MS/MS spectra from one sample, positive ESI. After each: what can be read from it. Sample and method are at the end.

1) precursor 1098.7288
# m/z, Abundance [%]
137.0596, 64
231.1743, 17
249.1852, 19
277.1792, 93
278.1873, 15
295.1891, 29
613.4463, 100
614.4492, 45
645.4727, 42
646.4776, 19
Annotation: Not annotated. Observed at 6.3 min.

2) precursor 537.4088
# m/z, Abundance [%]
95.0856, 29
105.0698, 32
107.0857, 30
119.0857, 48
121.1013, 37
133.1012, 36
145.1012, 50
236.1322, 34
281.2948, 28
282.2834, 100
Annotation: Fragments with one fitting formula: 145.1012 C11H13+, 119.0857 C9H11+, 107.0857 C8H11+, 105.0698 C8H9+, 95.0856 C7H11+. Observed at 5.9 min.

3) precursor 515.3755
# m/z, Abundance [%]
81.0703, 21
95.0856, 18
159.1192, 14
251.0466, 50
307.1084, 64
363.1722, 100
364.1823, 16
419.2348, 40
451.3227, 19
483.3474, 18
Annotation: Fragments with one fitting formula: 95.0856 C7H11+, 81.0703 C6H9+. Observed at 5.9 min.

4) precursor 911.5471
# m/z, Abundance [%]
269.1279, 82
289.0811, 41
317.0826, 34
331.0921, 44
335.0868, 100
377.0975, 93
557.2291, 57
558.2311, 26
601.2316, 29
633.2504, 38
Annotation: Not annotated. Observed at 6.7 min.

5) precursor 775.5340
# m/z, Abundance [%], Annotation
81.0700, 5, C6H9+
85.0285, 6, C4H5O2+
91.0389, 5, C3H7O3+
95.0855, 5, C7H11+
97.0284, 5, C5H5O2+
497.3080, 20, C25H46NaO8+
498.3112, 5, 
519.2924, 23, C27H44NaO8+
520.2957, 8, 
775.5331, 100, precursor
Annotation: Tentative composition C43H76NaO10+. This scan alone may not settle the call. Observed at 6.8 min.

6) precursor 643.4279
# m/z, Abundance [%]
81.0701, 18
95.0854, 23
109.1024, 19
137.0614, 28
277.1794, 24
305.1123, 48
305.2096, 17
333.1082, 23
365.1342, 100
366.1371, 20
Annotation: Fragments with one fitting formula: 95.0854 C7H11+, 81.0701 C6H9+. Observed at 6.0 min.

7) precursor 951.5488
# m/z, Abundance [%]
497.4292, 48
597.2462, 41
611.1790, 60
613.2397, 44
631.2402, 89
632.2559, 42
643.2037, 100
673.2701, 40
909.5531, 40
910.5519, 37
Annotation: Unknown. Observed at 6.4 min.

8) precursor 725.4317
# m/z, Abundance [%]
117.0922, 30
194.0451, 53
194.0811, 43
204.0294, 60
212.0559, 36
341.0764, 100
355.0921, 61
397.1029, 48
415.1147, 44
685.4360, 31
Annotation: No confident match or formula. Observed at 6.1 min.

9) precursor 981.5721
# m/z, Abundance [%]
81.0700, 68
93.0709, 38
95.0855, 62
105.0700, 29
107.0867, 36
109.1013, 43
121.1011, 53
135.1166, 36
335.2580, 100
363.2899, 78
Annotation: Fragments with one fitting formula: 135.1166 C10H15+, 109.1013 C8H13+, 105.0700 C8H9+, 95.0855 C7H11+, 81.0700 C6H9+. Observed at 6.2 min.

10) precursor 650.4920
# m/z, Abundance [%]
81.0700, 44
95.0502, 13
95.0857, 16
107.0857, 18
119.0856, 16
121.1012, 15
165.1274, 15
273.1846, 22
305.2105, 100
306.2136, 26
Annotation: Fragments with one fitting formula: 165.1274 C11H17O+, 119.0856 C9H11+, 107.0857 C8H11+, 95.0857 C7H11+, 81.0700 C6H9+. Observed at 6.2 min.

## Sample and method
Source: Zea mays
Acquired on: Q-Exactive
Study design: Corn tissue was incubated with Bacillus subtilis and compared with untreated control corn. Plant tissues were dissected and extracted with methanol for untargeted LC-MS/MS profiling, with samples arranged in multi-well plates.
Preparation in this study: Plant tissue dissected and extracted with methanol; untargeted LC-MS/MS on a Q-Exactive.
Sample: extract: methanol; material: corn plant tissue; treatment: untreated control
Project: Corn-Bacillus Interaction V
